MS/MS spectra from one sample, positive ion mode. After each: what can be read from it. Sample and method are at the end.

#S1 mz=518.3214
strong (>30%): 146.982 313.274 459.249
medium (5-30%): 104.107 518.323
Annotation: Neutral losses: C3H9N to 459.249. A weak lead: LPC 16:0, C24H50NO7P, [M+Na]+. (p = 0.64). RT 7.4 min.

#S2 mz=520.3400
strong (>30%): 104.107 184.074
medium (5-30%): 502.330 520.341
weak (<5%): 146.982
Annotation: Peaks explained: 502.330 C26H49NO6P+, 184.074 C5H15NO4P+, 104.107 C5H14NO+. Likely formula C26H50NO7P ([M+H]+, ion C26H51NO7P+). (p = 0.97). RT 7.4 min.

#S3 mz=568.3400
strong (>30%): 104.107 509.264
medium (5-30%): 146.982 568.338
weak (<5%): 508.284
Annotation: Assigned ions: 509.264 C25H43NaO7P+, 146.982 C2H5NaO4P+, 104.107 C5H14NO+. Likely formula C28H52NO7P ([M+Na]+, ion C28H52NNaO7P+). Likely class: Glycerophospholipids. (p = 0.75). RT 7.4 min.

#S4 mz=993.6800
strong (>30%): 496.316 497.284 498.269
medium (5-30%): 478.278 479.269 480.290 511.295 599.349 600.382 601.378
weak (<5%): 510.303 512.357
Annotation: Tentative composition C48H101N2O14P2+. What was isolated is the M+2 isotope of that ion. (p = 0.55). RT 7.6 min.

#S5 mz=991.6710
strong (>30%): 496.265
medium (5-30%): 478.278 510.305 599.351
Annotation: The ion is C48H101N2O14P2+. A better scan would help confirm this. RT 7.7 min.

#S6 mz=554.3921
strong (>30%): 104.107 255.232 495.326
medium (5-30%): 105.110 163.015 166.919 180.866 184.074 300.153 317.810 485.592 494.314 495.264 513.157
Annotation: Tentative composition C26H57N3O7P+. A better scan would help confirm this. (p = 0.71). RT 7.7 min.

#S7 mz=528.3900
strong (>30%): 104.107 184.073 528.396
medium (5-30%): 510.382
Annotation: Neutral losses: H2O to 510.382. Small ions: 104.107 C5H14NO+. Often a marker: 104.107 (choline); isomers are possible. RT 7.8 min.

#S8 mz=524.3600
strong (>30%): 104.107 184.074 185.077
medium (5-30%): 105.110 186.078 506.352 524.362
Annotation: Neutral losses: H2O to 506.352. Tentative composition C26H53NO7P+. What was isolated is the M+2 isotope of that ion. (p = 0.78). RT 7.8 min.

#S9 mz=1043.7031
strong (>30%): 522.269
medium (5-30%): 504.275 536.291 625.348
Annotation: The ion is C52H105N2O14P2+. A better scan would help confirm this. Some main peaks are unassigned, so the spectrum may be mixed. RT 7.8 min.

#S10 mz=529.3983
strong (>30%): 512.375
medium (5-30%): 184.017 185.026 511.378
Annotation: Tentative composition C32H53N2O4+. A better scan would help confirm this. (p = 0.65). RT 7.9 min.

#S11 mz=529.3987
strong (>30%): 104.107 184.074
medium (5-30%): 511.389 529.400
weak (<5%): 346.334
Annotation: Neutral losses: H2O to 511.389. Small ions: 104.107 C5H14NO+. Often a marker: 104.107 (choline); isomers are possible. Ranked ion formulas (unconfirmed): C25H58N2O7P+, score 0.18. RT 7.9 min.

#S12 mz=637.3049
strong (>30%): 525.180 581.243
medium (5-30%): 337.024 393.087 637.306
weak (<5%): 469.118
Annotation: Neutral losses: C4H8 to 581.243. Tentative composition C33H51O8P2+. Another ion of the same compound would help confirm this. (p = 0.72). RT 8.1 min.

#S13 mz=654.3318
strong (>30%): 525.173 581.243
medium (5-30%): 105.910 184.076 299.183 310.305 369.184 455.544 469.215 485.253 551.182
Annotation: Tentative composition C33H54NO8P2+. A better scan would help confirm this. (p = 0.79). RT 8.1 min.

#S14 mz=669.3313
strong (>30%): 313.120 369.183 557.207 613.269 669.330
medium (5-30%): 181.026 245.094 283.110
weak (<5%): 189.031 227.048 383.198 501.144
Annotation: Neutral losses: C4H8 to 613.269. Ranked ion formulas (unconfirmed): C41H46N2NaO5+, score 0.10. RT 8.4 min.

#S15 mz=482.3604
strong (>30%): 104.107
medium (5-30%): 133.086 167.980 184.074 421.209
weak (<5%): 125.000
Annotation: Main product ions: 184.074 C5H15NO4P+, 104.107 C5H14NO+. A weak lead: LPC O-16:0, C24H52NO6P, [M+H]+. (p = 0.65). RT 8.5 min.

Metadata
Organism or sample type: Homo sapiens
Acquired on: LTQ Velos ETD
Method: LC-MS/MS lipidomics, positive mode
Material: blood plasma
Clinical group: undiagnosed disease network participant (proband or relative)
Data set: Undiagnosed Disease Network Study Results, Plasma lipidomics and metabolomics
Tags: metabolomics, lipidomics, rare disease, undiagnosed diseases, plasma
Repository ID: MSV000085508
